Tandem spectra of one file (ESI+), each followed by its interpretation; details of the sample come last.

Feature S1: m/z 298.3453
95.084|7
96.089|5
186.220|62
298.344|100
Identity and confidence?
The ion is C20H44N+. This scan alone may not settle the call. Observed at 6.3 min.
Assigned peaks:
- 186.220 C12H28N+ loss of C8H16
- 298.344 precursor

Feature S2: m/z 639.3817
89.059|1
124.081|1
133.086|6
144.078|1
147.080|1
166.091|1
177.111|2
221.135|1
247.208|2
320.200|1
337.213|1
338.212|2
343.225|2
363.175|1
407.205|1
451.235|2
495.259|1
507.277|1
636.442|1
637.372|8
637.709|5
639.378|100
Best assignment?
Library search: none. Formula: undetermined. By mass alone: 89.059 C4H9O2+. Commonly read as 89.059 (polyethylene glycol unit), though other structures fit. Observed at 6.6 min.

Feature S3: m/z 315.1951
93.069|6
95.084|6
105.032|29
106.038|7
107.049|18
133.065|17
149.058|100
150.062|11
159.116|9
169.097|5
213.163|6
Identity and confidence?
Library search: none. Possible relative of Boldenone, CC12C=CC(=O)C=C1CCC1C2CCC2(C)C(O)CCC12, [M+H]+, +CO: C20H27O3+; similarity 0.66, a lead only. Formula: undetermined. Observed at 3.7 min.

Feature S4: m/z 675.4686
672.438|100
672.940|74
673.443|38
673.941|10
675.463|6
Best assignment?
Ion formula probably C34H68NaO11+. Some main peaks are unassigned, so the spectrum may be mixed. Observed at 8.1 min.

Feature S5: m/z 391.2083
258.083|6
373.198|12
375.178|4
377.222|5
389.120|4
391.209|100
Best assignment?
Ion formula probably C20H32NaO6+. Observed at 3.7 min.
Assigned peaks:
- 373.198 C20H30NaO5+ loss of H2O
- 375.178 C19H28NaO6+ loss of CH4
- 391.209 precursor

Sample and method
Organism or sample type: Homo sapiens
Acquired on: maXis
Study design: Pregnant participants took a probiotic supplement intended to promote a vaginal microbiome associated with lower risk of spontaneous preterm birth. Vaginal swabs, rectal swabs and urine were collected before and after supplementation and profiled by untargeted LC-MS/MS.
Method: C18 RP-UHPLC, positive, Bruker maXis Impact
Clinical group: pregnant
Material: vaginal swab
Treatment: after probiotic supplement
Title: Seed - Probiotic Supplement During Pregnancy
